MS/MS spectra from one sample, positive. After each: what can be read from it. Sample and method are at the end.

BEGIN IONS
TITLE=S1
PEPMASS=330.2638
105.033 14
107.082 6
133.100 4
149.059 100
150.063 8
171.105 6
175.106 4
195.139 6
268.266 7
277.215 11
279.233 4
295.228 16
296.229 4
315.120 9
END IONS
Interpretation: Ion formula probably C18H36NO4+. Observed at 5.4 min.
Annotated peaks: 277.215 C18H29O2+ (2 H2O + NH3 lost); 149.059 C9H9O2+ (C9H27NO2 lost); 133.100 C10H13+ (C8H23NO4 lost); 105.033 C7H5O+

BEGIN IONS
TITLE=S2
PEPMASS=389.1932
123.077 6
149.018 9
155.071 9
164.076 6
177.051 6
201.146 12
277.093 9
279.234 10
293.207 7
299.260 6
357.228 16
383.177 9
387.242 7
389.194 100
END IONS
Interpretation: Ion formula probably C20H30NaO6+. Observed at 5.4 min.

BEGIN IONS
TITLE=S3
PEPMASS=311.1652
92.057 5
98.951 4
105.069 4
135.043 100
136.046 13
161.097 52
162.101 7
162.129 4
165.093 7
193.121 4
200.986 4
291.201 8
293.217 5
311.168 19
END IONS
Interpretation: Tentatively Avobenzone, COc1ccc(C(=O)CC(=O)c2ccc(C(C)(C)C)cc2)cc1 (C20H22O3, [M+H]+). Likely class: Linear 1,3-diarylpropanoids. Observed at 6.1 min.
Candidates for C20H22O3 [M+H]+, with the chance of each: Avobenzone, COc1ccc(C(=O)CC(=O)c2ccc(C(C)(C)C)cc2)cc1: 0.62; something else: 0.38
Annotated peaks: 193.121 C12H17O2+ (C8H6O lost); 135.043 C8H7O2+ (C12H16O lost); 105.069 C8H9+

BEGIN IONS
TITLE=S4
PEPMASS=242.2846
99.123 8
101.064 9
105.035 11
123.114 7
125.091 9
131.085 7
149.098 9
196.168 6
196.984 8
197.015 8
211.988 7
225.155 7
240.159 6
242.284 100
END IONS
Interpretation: Ion formula probably C16H36N+. Observed at 6.1 min.

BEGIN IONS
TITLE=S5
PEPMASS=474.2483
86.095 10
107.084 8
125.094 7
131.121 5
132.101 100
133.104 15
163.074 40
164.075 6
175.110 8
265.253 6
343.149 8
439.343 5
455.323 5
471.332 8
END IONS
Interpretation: Ion formula probably C26H36NO7+. A better scan would help confirm this. Observed at 6.2 min.
Annotated peaks: 163.074 C10H11O2+; 132.101 C6H14NO2+; 107.084 C8H11+; 86.095 C5H12N+

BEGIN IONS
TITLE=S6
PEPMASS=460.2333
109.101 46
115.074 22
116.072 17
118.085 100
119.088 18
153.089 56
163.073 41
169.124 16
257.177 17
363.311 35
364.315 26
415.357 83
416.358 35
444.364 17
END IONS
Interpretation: Ion formula probably C25H34NO7+. Much of the strong signal is not assigned to this ion. Observed at 6.2 min.

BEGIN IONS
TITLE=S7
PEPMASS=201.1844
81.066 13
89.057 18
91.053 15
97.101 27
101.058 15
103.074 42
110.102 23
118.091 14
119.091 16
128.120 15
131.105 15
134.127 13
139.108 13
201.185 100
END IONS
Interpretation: Ion formula probably C12H25O2+. Observed at 6.4 min.

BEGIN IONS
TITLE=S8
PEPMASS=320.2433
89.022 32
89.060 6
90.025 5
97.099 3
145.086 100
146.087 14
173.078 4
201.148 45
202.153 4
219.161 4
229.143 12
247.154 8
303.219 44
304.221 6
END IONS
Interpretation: Fragments with one fitting formula: 145.086 C7H13O3+, 89.022 C3H5O3+. No formula scored well. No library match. Observed at 6.8 min.

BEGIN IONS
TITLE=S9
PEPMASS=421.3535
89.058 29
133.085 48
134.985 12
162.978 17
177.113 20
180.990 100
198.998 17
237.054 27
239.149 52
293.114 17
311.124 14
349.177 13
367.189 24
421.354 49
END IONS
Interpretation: Ion C23H49O6+, likely [M+H]+ of C23H48O6; structure open. Much of the strong signal is not assigned to this ion. Observed at 7.0 min.

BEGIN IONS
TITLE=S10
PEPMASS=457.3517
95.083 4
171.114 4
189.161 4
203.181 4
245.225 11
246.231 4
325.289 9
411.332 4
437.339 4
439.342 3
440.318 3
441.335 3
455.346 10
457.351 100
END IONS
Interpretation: No formula scored well. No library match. Observed at 7.2 min.

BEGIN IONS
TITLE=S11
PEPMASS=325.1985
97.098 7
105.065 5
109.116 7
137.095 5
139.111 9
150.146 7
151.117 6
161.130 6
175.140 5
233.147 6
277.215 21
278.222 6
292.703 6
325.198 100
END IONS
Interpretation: Fragments with one fitting formula: 105.065 C3H9N2O2+. No formula scored well. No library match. Observed at 7.3 min.

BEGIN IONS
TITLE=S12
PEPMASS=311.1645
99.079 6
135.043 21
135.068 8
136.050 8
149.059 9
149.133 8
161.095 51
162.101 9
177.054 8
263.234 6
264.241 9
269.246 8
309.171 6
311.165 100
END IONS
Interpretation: Fragments with one fitting formula: 149.133 C11H17+. No formula scored well. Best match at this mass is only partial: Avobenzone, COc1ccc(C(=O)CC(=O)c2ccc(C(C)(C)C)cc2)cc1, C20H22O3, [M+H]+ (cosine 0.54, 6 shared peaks). Observed at 7.5 min.

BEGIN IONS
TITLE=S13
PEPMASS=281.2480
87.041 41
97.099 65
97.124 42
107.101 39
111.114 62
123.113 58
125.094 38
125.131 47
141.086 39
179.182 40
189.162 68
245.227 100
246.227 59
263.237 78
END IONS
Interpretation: Ion formula C18H33O2+; adduct and structure open. Much of the strong signal is not assigned to this ion. Observed at 7.6 min.

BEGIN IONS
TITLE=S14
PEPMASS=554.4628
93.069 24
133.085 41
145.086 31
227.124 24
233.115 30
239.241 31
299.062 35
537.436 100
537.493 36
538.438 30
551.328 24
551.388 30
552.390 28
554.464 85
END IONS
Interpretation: Ion formula C29H64NO8+; adduct and structure open. A better scan would help confirm this. Much of the strong signal is not assigned to this ion. Observed at 7.8 min.

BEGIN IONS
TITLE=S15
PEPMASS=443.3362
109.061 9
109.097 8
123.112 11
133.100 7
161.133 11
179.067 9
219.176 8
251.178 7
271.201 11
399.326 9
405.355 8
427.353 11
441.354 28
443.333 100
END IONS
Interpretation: Fragments with one fitting formula: 161.133 C12H17+. No formula scored well. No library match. Observed at 7.8 min.

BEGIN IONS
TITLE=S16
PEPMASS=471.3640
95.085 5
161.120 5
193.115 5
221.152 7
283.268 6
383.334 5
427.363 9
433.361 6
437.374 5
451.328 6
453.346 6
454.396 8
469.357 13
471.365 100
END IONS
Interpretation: Ion formula probably C25H52NaO6+. This ion alone may not settle the call. Observed at 7.8 min.

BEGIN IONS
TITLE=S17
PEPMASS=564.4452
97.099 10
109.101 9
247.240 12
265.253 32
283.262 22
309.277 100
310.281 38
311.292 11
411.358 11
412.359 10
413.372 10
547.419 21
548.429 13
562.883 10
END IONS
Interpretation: Fragments with one fitting formula: 109.101 C8H13+. No formula scored well. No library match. Observed at 7.9 min.

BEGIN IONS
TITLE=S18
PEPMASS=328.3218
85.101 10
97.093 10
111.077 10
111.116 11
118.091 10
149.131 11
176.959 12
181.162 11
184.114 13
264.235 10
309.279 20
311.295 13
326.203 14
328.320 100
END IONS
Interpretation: Ion formula probably C20H42NO2+. Observed at 8.0 min.

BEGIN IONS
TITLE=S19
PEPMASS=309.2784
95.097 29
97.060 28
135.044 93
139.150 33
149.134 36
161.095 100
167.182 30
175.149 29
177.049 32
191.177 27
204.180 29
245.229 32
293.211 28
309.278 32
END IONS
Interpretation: Ion formula probably C20H37O2+. Much of the strong signal is not assigned to this ion. Observed at 8.0 min.

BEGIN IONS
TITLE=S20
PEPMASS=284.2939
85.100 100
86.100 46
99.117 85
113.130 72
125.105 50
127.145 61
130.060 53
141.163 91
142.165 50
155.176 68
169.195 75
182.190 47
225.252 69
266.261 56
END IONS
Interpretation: Ion formula probably C18H38NO+. Much of the strong signal is not assigned to this ion. Observed at 8.1 min.

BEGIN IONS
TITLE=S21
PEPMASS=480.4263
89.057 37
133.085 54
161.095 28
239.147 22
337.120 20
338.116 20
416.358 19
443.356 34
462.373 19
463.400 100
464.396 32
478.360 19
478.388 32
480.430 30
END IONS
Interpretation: Ion formula probably C26H58NO6+. Much of the strong signal is not assigned to this ion. Observed at 8.1 min.

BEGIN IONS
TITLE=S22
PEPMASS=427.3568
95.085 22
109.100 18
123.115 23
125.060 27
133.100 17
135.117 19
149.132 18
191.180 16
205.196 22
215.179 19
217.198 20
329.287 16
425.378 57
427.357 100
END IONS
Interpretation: Ion formula C29H47O2+; adduct and structure open. Observed at 8.3 min.

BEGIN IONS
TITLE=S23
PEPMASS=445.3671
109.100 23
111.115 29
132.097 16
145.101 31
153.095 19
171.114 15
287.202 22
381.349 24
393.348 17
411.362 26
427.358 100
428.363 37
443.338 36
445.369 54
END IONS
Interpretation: Ion formula probably C29H49O3+. Observed at 8.4 min.

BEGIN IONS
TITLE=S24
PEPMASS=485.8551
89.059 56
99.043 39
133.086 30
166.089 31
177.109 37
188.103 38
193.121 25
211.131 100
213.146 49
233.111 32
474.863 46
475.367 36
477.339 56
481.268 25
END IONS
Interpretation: Fragments with one fitting formula: 133.086 C6H13O3+, 89.059 C4H9O2+. Possible markers: 133.086 (polyethylene glycol unit), 89.059 (polyethylene glycol unit). No formula scored well. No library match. Observed at 8.5 min.

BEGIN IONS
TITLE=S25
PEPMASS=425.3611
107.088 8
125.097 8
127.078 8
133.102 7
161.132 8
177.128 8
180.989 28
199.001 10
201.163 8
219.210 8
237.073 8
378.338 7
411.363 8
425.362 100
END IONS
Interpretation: Fragments with one fitting formula: 161.132 C12H17+. No formula scored well. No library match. Observed at 8.7 min.

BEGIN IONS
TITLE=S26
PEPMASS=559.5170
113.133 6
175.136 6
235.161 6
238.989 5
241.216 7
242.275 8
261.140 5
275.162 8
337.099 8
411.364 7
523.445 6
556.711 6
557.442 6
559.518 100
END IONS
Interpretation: Ion formula probably C34H68N2NaO2+. This ion alone may not settle the call. Observed at 9.3 min.

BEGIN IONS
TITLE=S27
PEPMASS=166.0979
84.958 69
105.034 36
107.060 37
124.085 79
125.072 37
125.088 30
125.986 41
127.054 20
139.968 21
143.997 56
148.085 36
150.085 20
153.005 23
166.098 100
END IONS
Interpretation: Ion formula probably C8H12N3O+. A better scan would help confirm this. Much of the strong signal is not assigned to this ion. Observed at 10.0 min.

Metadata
Organism or sample type: Homo sapiens
Instrument: maXis
Preparation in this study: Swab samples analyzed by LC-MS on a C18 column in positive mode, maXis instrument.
Method: C18 column, positive mode, maXis
Material: skin swab, head
Data set: Surferbiome London
